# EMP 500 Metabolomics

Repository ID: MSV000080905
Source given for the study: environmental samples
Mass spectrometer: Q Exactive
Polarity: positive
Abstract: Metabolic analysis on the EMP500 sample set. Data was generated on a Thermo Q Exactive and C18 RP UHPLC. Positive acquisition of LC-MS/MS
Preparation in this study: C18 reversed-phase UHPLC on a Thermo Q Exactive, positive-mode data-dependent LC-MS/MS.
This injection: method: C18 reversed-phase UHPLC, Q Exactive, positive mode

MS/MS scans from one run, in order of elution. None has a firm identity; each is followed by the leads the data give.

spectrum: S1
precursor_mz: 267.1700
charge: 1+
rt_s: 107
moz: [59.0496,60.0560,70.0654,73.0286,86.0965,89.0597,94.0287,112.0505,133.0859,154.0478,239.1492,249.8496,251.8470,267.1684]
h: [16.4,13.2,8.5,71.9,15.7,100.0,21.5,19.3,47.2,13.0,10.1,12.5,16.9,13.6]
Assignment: Ion formula probably C14H23N2O3+.
Fragment ions: m/z 267.1684 C14H23N2O3+ precursor; m/z 94.0287 C5H4NO+; m/z 86.0965 C5H12N+; m/z 73.0286 C3H5O2+; m/z 70.0654 C4H8N+; m/z 59.0496 C3H7O+

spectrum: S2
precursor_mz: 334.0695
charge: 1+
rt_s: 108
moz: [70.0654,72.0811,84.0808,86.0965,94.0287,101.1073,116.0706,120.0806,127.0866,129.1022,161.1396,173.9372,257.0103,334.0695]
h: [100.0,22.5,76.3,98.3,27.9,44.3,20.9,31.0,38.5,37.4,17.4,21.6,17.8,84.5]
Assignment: Candidate ion formulas, none certain: C11H16N3O7S+ 0.75. The first would be C11H15N3O7S as [M+H]+. Assuming C11H16N3O7S+: fragment formulas: 129.1022 C6H13N2O+, 127.0866 C6H11N2O+, 120.0806 C8H10N+, 116.0706 C5H10NO2+, 101.1073 C5H13N2+, 94.0287 C5H4NO+, 86.0965 C5H12N+, 84.0808 C5H10N+, 72.0811 C4H10N+, 70.0654 C4H8N+.

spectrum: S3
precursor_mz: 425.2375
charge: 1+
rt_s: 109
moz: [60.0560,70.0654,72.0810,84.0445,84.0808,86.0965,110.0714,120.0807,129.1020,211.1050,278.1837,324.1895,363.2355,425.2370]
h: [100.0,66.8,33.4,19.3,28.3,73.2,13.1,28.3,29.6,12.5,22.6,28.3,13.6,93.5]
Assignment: Ion formula probably C18H34N4NaO6+.
Fragment ions: m/z 425.2370 C18H34N4NaO6+ precursor; m/z 363.2355 C17H32N4NaO3+; m/z 324.1895 C14H27N3NaO4+; m/z 278.1837 C13H25N3NaO2+; m/z 211.1050 C8H16N2NaO3+; m/z 129.1020 C6H13N2O+; m/z 120.0807 C8H10N+; m/z 110.0714 C5H8N3+; m/z 86.0965 C5H12N+; m/z 84.0808 C5H10N+; m/z 84.0445 C4H6NO+; m/z 72.0810 C4H10N+; m/z 70.0654 C4H8N+

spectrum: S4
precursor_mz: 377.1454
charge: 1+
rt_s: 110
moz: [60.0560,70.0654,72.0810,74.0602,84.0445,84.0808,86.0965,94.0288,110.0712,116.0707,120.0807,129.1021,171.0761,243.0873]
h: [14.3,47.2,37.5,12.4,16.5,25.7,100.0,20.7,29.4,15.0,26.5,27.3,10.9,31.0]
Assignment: Likely Riboflavin, Cc1cc2nc3c(=O)[nH]c(=O)nc-3n(CC(O)C(O)C(O)CO)c2cc1C or a close isomer (C17H20N4O6, [M+H]+).
Possible structures for C17H20N4O6 [M+H]+ (probability): 0.50 Riboflavin, Cc1cc2nc3c(=O)[nH]c(=O)nc-3n(CC(O)C(O)C(O)CO)c2cc1C; 0.08 Cc1cc2nc3[nH]c(=O)n(CC(O)C(O)C(O)CO)c(=O)c3nc2cc1C; 0.06 Cc1cc2nc(-c3nnco3)c(=O)n(CC(O)C(O)C(O)CO)c2cc1C; 0.05 Cc1cccc2c1nc1c(=O)n(C)c(=O)nc-1n2CC(O)C(O)C(O)CO; 0.31 other
Fragment ions: m/z 171.0761 C7H11N2O3+; m/z 129.1021 C6H13N2O+; m/z 120.0807 C8H10N+; m/z 116.0707 C5H10NO2+; m/z 110.0712 C5H8N3+; m/z 94.0288 C5H4NO+; m/z 86.0965 C5H12N+; m/z 84.0808 C5H10N+; m/z 84.0445 C4H6NO+; m/z 74.0602 C3H8NO+; m/z 72.0810 C4H10N+; m/z 70.0654 C4H8N+

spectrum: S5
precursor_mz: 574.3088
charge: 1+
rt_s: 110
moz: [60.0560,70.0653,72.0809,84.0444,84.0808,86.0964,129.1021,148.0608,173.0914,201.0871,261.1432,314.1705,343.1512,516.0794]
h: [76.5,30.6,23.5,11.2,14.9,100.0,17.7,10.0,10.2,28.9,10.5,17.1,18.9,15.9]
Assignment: Ion C25H44N5O10+, likely [M+H]+ of C25H43N5O10; structure open.
Possible structures for C25H43N5O10 [M+H]+ (probability): 0.07 CC(C)CC(NC(=O)C(CCC(=O)O)NC(=O)C(CC(C)C)NC(=O)C(C)NC(=O)C(N)CCC(=O)O)C(=O)O (in silico); 0.03 CCC(C)C(NC(=O)C(CCC(=O)O)NC(=O)C(CC(C)C)NC(=O)C(C)NC(=O)C(N)CCC(=O)O)C(=O)O (in silico); 0.90 other
Fragment ions: m/z 343.1512 C15H23N2O7+; m/z 314.1705 C14H24N3O5+; m/z 201.0871 C8H13N2O4+; m/z 173.0914 C7H13N2O3+; m/z 129.1021 C6H13N2O+; m/z 86.0964 C5H12N+; m/z 84.0808 C5H10N+; m/z 84.0444 C4H6NO+; m/z 72.0809 C4H10N+; m/z 70.0653 C4H8N+

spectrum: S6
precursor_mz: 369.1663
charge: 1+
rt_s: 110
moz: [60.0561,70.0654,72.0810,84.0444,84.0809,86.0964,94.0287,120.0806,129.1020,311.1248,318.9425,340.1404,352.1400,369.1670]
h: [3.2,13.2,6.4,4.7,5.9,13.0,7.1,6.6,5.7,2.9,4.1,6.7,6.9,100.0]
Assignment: Ion formula probably C18H21N6O3+.
Fragment ions: m/z 369.1670 C18H21N6O3+ precursor; m/z 352.1400 C18H18N5O3+; m/z 340.1404 C17H18N5O3+; m/z 311.1248 C15H15N6O2+; m/z 129.1020 C6H13N2O+; m/z 120.0806 C8H10N+; m/z 94.0287 C5H4NO+; m/z 86.0964 C5H12N+; m/z 84.0809 C5H10N+; m/z 84.0444 C4H6NO+; m/z 72.0810 C4H10N+; m/z 70.0654 C4H8N+

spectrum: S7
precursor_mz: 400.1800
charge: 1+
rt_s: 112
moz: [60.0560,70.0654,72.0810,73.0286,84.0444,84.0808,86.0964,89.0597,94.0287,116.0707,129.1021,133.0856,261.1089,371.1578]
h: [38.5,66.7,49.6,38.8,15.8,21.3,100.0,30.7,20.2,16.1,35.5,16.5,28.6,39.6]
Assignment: Fragments with one fitting formula: 129.1021 C6H13N2O+, 116.0707 C5H10NO2+, 94.0287 C5H4NO+, 89.0597 C4H9O2+, 86.0964 C5H12N+, 84.0808 C5H10N+, 84.0444 C4H6NO+, 73.0286 C3H5O2+, 72.0810 C4H10N+, 70.0654 C4H8N+. Possible markers: 89.0597 (polyethylene glycol unit), 86.0964 (leucine or isoleucine immonium), 84.0808 (lysine or pipecolate immonium).

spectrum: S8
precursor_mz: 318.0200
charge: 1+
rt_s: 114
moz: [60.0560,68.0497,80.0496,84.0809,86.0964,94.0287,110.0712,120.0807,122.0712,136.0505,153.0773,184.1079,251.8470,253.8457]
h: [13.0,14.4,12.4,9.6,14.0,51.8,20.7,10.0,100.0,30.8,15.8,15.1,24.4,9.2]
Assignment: Fragments with one fitting formula: 110.0712 C5H8N3+, 94.0287 C5H4NO+, 86.0964 C5H12N+, 84.0809 C5H10N+, 80.0496 C5H6N+, 68.0497 C4H6N+. Possible markers: 110.0712 (histidine immonium).

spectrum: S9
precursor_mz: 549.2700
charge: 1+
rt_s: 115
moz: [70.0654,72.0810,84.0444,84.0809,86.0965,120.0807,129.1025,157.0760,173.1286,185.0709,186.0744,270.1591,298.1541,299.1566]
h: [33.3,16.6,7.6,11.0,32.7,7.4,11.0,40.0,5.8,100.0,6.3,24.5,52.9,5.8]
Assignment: Fragments with one fitting formula: 173.1286 C8H17N2O2+, 157.0760 C10H9N2+, 129.1025 C6H13N2O+, 120.0807 C8H10N+, 86.0965 C5H12N+, 84.0809 C5H10N+, 84.0444 C4H6NO+, 72.0810 C4H10N+, 70.0654 C4H8N+. Possible markers: 86.0965 (leucine or isoleucine immonium), 70.0654 (proline immonium).

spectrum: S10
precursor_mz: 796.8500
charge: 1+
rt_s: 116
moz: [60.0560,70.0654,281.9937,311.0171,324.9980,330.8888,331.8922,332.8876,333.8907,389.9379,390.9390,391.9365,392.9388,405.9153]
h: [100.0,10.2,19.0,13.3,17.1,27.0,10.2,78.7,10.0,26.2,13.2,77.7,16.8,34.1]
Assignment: Fragments with one fitting formula: 70.0654 C4H8N+.

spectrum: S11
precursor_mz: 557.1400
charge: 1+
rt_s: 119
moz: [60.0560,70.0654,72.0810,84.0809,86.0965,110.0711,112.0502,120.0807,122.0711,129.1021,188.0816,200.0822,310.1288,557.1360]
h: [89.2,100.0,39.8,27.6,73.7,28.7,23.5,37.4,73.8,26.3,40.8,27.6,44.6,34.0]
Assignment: Candidate ion formulas, none certain: C18H31N4O12P2+ 0.10. Fragments with one fitting formula: 129.1021 C6H13N2O+, 122.0711 C6H8N3+, 120.0807 C8H10N+, 112.0502 C4H6N3O+, 110.0711 C5H8N3+, 86.0965 C5H12N+, 84.0809 C5H10N+, 72.0810 C4H10N+, 70.0654 C4H8N+. Possible markers: 120.0807 (phenylalanine immonium), 110.0711 (histidine immonium), 86.0965 (leucine or isoleucine immonium).

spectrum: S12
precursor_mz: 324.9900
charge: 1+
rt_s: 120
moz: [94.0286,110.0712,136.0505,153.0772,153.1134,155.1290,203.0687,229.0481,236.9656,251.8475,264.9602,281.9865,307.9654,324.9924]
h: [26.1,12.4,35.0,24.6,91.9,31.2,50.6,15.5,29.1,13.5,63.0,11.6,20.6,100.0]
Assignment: Fragments with one fitting formula: 110.0712 C5H8N3+, 94.0286 C5H4NO+.

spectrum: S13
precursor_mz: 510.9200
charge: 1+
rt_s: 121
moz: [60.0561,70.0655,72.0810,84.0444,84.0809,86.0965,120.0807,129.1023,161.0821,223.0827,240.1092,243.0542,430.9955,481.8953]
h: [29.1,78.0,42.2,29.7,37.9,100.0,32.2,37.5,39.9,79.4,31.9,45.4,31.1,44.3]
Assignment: Fragments with one fitting formula: 161.0821 C8H9N4+, 129.1023 C6H13N2O+, 120.0807 C8H10N+, 86.0965 C5H12N+, 84.0809 C5H10N+, 84.0444 C4H6NO+, 72.0810 C4H10N+, 70.0655 C4H8N+. Possible markers: 120.0807 (phenylalanine immonium), 86.0965 (leucine or isoleucine immonium), 84.0809 (lysine or pipecolate immonium).

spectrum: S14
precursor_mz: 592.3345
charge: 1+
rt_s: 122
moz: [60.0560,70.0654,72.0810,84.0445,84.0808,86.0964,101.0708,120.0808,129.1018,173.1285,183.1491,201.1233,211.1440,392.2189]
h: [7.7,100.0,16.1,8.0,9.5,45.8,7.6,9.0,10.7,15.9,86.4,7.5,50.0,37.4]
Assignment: Fragments with one fitting formula: 173.1285 C8H17N2O2+, 120.0808 C8H10N+, 101.0708 C4H9N2O+, 86.0964 C5H12N+, 84.0808 C5H10N+, 84.0445 C4H6NO+, 72.0810 C4H10N+, 70.0654 C4H8N+. Possible markers: 86.0964 (leucine or isoleucine immonium), 70.0654 (proline immonium).

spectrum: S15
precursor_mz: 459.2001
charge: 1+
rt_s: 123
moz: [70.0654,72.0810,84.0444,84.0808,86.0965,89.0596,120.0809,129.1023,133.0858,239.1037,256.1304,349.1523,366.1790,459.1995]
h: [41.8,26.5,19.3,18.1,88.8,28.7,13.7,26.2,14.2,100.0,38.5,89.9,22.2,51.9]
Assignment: Ion formula probably C22H23N10O2+.
Possible structures for C22H22N10O2 [M+H]+ (probability): 0.39 Nc1nc2c3c(c4nc(N)[nH]c4c2[nH]1)C(CNC(=O)c1ccc[nH]1)C3CNC(=O)c1ccc[nH]1; 0.15 Nc1nc2c(=CCNC(=O)c3ccc[nH]3)c(=CCNC(=O)c3ccc[nH]3)c3nc(N)[nH]c3c2[nH]1; 0.46 other
Fragment ions: m/z 459.1995 C22H23N10O2+ precursor; m/z 366.1790 C17H20N9O+; m/z 349.1523 C17H17N8O+; m/z 256.1304 C12H14N7+; m/z 239.1037 C12H11N6+; m/z 129.1023 C6H13N2O+; m/z 120.0809 C8H10N+; m/z 86.0965 C5H12N+; m/z 84.0808 C5H10N+; m/z 84.0444 C4H6NO+; m/z 72.0810 C4H10N+; m/z 70.0654 C4H8N+
